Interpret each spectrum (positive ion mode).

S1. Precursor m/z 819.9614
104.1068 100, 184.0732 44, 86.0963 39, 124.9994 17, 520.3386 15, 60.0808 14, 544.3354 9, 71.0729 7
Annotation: Small ions: 104.1068 C5H14NO+, 86.0963 C5H12N+, 60.0808 C3H10N+. Possible markers: 104.1068 (choline). Formula: undetermined. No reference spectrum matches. tR 7.3 min.

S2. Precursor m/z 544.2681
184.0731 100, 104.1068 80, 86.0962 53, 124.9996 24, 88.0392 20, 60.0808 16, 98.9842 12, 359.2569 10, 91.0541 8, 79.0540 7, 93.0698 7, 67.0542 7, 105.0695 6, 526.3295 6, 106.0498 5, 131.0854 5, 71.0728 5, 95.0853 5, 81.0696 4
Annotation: Small ions: 106.0498 C3H8NO3+, 105.0695 C8H9+, 104.1068 C5H14NO+, 93.0698 C7H9+, 91.0541 C7H7+, 88.0392 C3H6NO2+, 86.0962 C5H12N+, 79.0540 C6H7+, 67.0542 C5H7+, 60.0808 C3H10N+. Possible markers: 104.1068 (choline). Ranked ion formulas (unconfirmed): C26H43NO9P+ 0.11. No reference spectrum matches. tR 7.5 min.

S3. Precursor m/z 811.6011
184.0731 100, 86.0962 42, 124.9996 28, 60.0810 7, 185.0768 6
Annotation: Likely the lipid PC 38:4 (C46H84NO8P, [M+H]+). What was isolated is the M+1 isotope of that ion. (p = 0.82). tR 9.0 min.

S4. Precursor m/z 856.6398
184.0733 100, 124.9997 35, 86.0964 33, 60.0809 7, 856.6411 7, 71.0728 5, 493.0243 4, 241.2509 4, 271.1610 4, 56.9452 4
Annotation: Small ions: 86.0964 C5H12N+, 60.0809 C3H10N+. Formula: undetermined. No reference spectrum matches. tR 9.7 min.

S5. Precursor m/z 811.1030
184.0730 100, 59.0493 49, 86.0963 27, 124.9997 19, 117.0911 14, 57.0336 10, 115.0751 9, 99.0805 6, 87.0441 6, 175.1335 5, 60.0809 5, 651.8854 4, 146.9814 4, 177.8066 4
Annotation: Small ions: 117.0911 C6H13O2+, 115.0751 C6H11O2+, 99.0805 C6H11O+, 87.0441 C4H7O2+, 86.0963 C5H12N+, 59.0493 C3H7O+, 57.0336 C3H5O+. Formula: undetermined. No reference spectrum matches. tR 9.8 min.

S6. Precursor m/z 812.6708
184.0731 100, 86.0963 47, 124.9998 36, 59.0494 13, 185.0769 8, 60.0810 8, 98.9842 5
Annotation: Likely the lipid SM 42:3;O2 (C47H91N2O6P, [M+H]+). What was isolated is the M+1 isotope of that ion. (p = 0.85). tR 9.9 min.

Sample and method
Organism: Mus musculus
MS platform: Q Exactive
Material: liver
Extract: 70% methanol
Title: BAAT knockout mouse metabolome
